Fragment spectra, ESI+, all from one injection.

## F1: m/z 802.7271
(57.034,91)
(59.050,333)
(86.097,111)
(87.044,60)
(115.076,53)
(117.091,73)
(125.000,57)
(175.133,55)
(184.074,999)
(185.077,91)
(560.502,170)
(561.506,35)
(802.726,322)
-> By mass alone: 117.091 C6H13O2+, 115.076 C6H11O2+, 87.044 C4H7O2+, 86.097 C5H12N+, 59.050 C3H7O+, 57.034 C3H5O+. RT = 442 s

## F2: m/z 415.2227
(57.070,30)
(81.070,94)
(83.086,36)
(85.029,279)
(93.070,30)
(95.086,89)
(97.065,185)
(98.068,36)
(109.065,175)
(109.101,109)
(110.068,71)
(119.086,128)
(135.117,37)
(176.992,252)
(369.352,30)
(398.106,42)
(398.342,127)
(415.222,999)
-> [M+Na]+ of C19H37O6P; a weak lead is CPA(16:0/0:0), CCCCCCCCCCCCCCCC(=O)OCC1COP(=O)(O)O1 or something close to it. This ion alone may not settle the call. (p = 0.57). RT = 442 s.
Peak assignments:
m/z 415.222 C19H37NaO6P+ precursor
m/z 176.992 C3H7NaO5P+
m/z 135.117 C10H15+
m/z 119.086 C9H11+
m/z 109.101 C8H13+
m/z 109.065 C7H9O+
m/z 97.065 C6H9O+
m/z 95.086 C7H11+
m/z 93.070 C7H9+
m/z 85.029 C4H5O2+
m/z 83.086 C6H11+
m/z 81.070 C6H9+
m/z 57.070 C4H9+

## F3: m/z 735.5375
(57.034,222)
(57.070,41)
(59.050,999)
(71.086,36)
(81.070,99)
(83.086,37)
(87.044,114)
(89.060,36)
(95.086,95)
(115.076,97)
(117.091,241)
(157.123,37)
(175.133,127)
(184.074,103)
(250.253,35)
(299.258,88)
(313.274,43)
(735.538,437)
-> By mass alone: 117.091 C6H13O2+, 115.076 C6H11O2+, 95.086 C7H11+, 87.044 C4H7O2+, 81.070 C6H9+, 59.050 C3H7O+, 57.034 C3H5O+. Formula candidates: C43H75O9+ 0.12; C38H75N2O11+ 0.11; C50H71O4+ 0.08. RT = 444 s

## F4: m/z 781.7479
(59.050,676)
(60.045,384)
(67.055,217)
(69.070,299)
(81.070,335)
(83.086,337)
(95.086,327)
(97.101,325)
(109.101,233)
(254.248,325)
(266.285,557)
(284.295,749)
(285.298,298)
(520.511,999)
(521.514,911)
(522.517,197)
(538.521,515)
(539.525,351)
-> Ion formula probably C49H98NO5+. What was isolated is the M+1 isotope of that ion. (p = 0.55). RT = 455 s

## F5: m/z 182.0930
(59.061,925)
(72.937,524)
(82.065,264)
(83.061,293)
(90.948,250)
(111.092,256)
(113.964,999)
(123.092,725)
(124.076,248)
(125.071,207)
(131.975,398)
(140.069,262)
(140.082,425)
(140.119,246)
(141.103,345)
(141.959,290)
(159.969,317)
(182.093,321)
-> Mass differences fit C2H2O to 140.082. By mass alone: 125.071 C6H9N2O+, 124.076 C7H10NO+, 123.092 C7H11N2+, 111.092 C6H11N2+, 83.061 C4H7N2+, 82.065 C5H8N+, 59.061 C2H7N2+. RT = 462 s

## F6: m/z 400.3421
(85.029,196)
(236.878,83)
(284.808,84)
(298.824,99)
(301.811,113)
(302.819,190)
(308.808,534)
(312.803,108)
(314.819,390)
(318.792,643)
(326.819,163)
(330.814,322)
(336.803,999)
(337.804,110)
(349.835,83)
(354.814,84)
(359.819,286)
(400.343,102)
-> The ion is C23H46NO4+. Some main peaks are unassigned, so the spectrum may be mixed. RT = 466 s

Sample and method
Organism: Mus musculus
MS platform: Q-Exactive
Preparation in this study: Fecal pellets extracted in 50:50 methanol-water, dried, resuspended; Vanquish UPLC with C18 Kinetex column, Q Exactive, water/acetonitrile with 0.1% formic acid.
Material: feces
Study: assorted dataset
Tags: hypoxia atherosclerosis sleep apnea
